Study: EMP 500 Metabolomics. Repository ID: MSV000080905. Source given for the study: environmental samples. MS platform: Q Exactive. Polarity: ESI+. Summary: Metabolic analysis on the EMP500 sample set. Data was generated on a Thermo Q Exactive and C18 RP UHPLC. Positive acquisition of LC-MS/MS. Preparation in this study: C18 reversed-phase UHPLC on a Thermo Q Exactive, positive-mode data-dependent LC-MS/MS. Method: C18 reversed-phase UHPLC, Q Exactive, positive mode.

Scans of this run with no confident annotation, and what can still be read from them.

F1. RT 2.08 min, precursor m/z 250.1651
59.0497 = 1.00 "C3H7O+"
70.0655 = 0.18 "C4H8N+"
84.0810 = 0.10 "C5H10N+"
86.0967 = 0.48 "C5H12N+"
102.0915 = 0.20 "C5H12NO+"
114.0554 = 0.11 "C5H8NO2+"
115.0755 = 0.24 "C6H11O2+"
120.0809 = 0.22 "C8H10N+"
123.1168 = 0.28 "C9H15+"
233.1033 = 0.18
ID: Tentative composition C11H24NO5+. (p = 0.57)

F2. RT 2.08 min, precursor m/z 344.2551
72.0812 = 0.44 "C4H10N+"
86.0966 = 1.00 "C5H12N+"
87.0999 = 0.02
132.1021 = 0.03
185.1652 = 0.63 "C10H21N2O+"
186.1688 = 0.03
199.1807 = 0.05 "C11H23N2O+"
213.1601 = 0.26 "C11H21N2O2+"
231.1707 = 0.06 "C11H23N2O3+"
245.1862 = 0.03
ID: Tentatively Val-Leu-Ile, CCC(C)C(NC(=O)C(CC(C)C)NC(=O)C(N)C(C)C)C(=O)O or a related isomer (C17H33N3O4, [M+H]+). Likely class: Polypeptides. (p = 0.52).
Possible structures for C17H33N3O4 [M+H]+ (probability): Val-Ile-Ile, CCC(C)C(NC(=O)C(NC(=O)C(N)C(C)C)C(C)CC)C(=O)O, p=6%; Val-Ile-Leu, CCC(C)C(NC(=O)C(N)C(C)C)C(=O)NC(CC(C)C)C(=O)O, p=4%; Val-Leu-Ile, CCC(C)C(NC(=O)C(CC(C)C)NC(=O)C(N)C(C)C)C(=O)O, p=3%; none of these, p=87%

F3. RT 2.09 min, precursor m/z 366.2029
60.0449 = 0.06 "C2H6NO+"
70.0655 = 0.07 "C4H8N+"
86.0966 = 0.43 "C5H12N+"
87.0555 = 0.08 "C3H7N2O+"
120.0809 = 0.15 "C8H10N+"
128.1071 = 0.06 "C7H14NO+"
166.0865 = 0.12 "C9H12NO2+"
173.1287 = 1.00 "C8H17N2O2+"
174.1324 = 0.05
201.1236 = 0.18 "C9H17N2O3+"
ID: Tentatively Ser-Leu-Phe, CC(C)CC(NC(=O)C(N)CO)C(=O)NC(Cc1ccccc1)C(=O)O or a related isomer (C18H27N3O5, [M+H]+). Likely class: Polypeptides. (p = 0.53).
Possible structures for C18H27N3O5 [M+H]+ (probability): Ser-Leu-Phe, CC(C)CC(NC(=O)C(N)CO)C(=O)NC(Cc1ccccc1)C(=O)O, p=26%; Ser-Ile-Phe, CCC(C)C(NC(=O)C(N)CO)C(=O)NC(Cc1ccccc1)C(=O)O, p=7%; none of these, p=67%

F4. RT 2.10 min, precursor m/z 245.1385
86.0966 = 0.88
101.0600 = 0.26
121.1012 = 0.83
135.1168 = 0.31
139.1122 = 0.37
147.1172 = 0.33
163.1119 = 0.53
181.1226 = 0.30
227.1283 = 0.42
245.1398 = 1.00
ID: Losses from the precursor: H2O to 227.1283, CH2O2 + H2O to 181.1226. Fragments with one fitting formula: 139.1122 C9H15O+, 135.1168 C10H15+, 121.1012 C9H13+, 101.0600 C5H9O2+, 86.0966 C5H12N+. Possible markers: 86.0966 (leucine or isoleucine immonium).

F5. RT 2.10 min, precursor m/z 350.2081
70.0655 = 0.09 "C4H8N+"
72.0812 = 0.03
86.0966 = 1.00 "C5H12N+"
87.0997 = 0.03
120.0809 = 0.22 "C8H10N+"
157.1339 = 0.92 "C8H17N2O+"
158.1377 = 0.04
166.0865 = 0.21 "C9H12NO2+"
185.1287 = 0.26 "C9H17N2O2+"
237.1238 = 0.04 "C12H17N2O3+"
ID: Likely Ile-Ala-Phe, CCC(C)C(N)C(=O)NC(C)C(=O)NC(Cc1ccccc1)C(=O)O or a close isomer (C18H27N3O4, [M+H]+). Likely class: Polypeptides. (p = 0.72).
Possible structures for C18H27N3O4 [M+H]+ (probability): Ile-Ala-Phe, CCC(C)C(N)C(=O)NC(C)C(=O)NC(Cc1ccccc1)C(=O)O, p=72%; Leu-Ala-Phe, CC(C)CC(N)C(=O)NC(C)C(=O)NC(Cc1ccccc1)C(=O)O, p=6%; none of these, p=22%

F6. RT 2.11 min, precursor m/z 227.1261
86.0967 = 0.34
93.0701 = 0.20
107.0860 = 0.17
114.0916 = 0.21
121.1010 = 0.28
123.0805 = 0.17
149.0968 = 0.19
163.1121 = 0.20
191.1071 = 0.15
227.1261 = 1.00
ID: Fragments with one fitting formula: 121.1010 C9H13+, 93.0701 C7H9+, 86.0967 C5H12N+. Possible markers: 86.0967 (leucine or isoleucine immonium).

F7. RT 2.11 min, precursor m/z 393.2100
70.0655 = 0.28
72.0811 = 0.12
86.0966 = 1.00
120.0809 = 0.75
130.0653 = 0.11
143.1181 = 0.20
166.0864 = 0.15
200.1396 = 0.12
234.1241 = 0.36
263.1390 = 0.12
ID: Fragments with one fitting formula: 130.0653 C9H8N+, 120.0809 C8H10N+, 86.0966 C5H12N+, 72.0811 C4H10N+, 70.0655 C4H8N+. Possible markers: 120.0809 (phenylalanine immonium), 86.0966 (leucine or isoleucine immonium), 70.0655 (proline immonium).

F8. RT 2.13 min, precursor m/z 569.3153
70.0655 = 1.00 "C4H8N+"
72.0812 = 0.36 "C4H10N+"
86.0966 = 0.96 "C5H12N+"
120.0807 = 0.34 "C8H10N+"
185.1647 = 0.22 "C10H21N2O+"
211.1445 = 0.17 "C11H19N2O2+"
229.1552 = 0.20 "C11H21N2O3+"
231.0974 = 0.22 "C9H15N2O5+"
245.1136 = 0.26 "C10H17N2O5+"
569.3171 = 0.48 "precursor"
ID: Likely formula C27H44N4O9 ([M+H]+, ion C27H45N4O9+). A better scan would help confirm this. (p = 0.75)

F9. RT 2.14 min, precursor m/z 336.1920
72.0812 = 0.03
86.0967 = 0.21 "C5H12N+"
120.0810 = 1.00 "C8H10N+"
121.0843 = 0.04
132.1022 = 0.10 "C6H14NO2+"
143.1181 = 0.09 "C7H15N2O+"
177.1025 = 0.63 "C10H13N2O+"
178.1060 = 0.03
189.1240 = 0.04 "C8H17N2O3+"
205.0976 = 0.13 "C11H13N2O2+"
ID: Tentatively Gly-Leu-Phe, CC(C)CC(NC(=O)CN)C(=O)NC(Cc1ccccc1)C(=O)O or a related isomer (C17H25N3O4, [M+H]+). (p = 0.52).
Possible structures for C17H25N3O4 [M+H]+ (probability): Gly-Leu-Phe, CC(C)CC(NC(=O)CN)C(=O)NC(Cc1ccccc1)C(=O)O, p=29%; Gly-Phe-Leu, CC(C)CC(NC(=O)C(Cc1ccccc1)NC(=O)CN)C(=O)O, p=5%; Gly-Phe-Ile, CCC(C)C(NC(=O)C(Cc1ccccc1)NC(=O)CN)C(=O)O, p=5%; Gly-Ile-Phe, CCC(C)C(NC(=O)CN)C(=O)NC(Cc1ccccc1)C(=O)O, p=5%; none of these, p=56%

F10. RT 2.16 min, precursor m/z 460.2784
59.0496 = 0.14 "C3H7O+"
70.0655 = 0.16
72.0812 = 0.32
86.0966 = 0.53
87.0442 = 0.23 "C4H7O2+"
89.0599 = 1.00 "C4H9O2+"
102.0914 = 0.08
117.0548 = 0.32 "C5H9O3+"
133.0861 = 0.57 "C6H13O3+"
177.1125 = 0.16 "C8H17O4+"
ID: Tentative composition C19H42NO11+. (p = 0.81)

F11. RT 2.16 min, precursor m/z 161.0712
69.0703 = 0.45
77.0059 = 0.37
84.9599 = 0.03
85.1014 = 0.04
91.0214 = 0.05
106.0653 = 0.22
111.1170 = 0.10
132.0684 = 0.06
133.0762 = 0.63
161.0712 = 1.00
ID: Likely formula C9H8N2O ([M+H]+, ion C9H9N2O+).

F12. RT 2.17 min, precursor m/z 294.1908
70.0656 = 0.27
72.0812 = 0.20
84.0446 = 0.18
86.0967 = 1.00
111.0443 = 0.27 "C6H7O2+"
120.0811 = 0.36
143.0705 = 0.30 "C7H11O3+"
161.0809 = 0.35 "C7H13O4+"
187.0970 = 0.24
217.1075 = 0.62 "C10H17O5+"
ID: Tentative composition C13H28NO6+. A better scan would help confirm this. (p = 0.80)

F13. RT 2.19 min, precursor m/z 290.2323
70.0655 = 0.49
72.0812 = 0.27
86.0966 = 0.57
98.0604 = 0.42
109.1014 = 0.38 "C8H13+"
116.0708 = 1.00
120.0810 = 0.56
127.1119 = 0.50 "C8H15O+"
209.1537 = 0.59 "C13H21O2+"
227.1646 = 0.90 "C13H23O3+"
ID: The ion is C15H32NO4+. A better scan would help confirm this. (p = 0.93)

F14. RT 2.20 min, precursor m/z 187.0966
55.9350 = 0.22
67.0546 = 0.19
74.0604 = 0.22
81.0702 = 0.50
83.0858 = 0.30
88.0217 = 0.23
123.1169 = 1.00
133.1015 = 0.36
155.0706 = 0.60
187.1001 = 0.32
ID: Losses from the precursor: CH4O to 155.0706. Fragments with one fitting formula: 155.0706 C8H11O3+, 133.1015 C10H13+, 83.0858 C6H11+, 81.0702 C6H9+, 67.0546 C5H7+.

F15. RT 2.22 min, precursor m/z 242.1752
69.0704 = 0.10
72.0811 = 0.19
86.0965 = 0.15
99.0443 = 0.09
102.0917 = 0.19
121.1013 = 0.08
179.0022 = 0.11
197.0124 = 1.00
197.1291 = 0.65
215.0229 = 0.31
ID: Tentative composition C13H24NO3+. Much of the strong signal is not assigned to this ion.
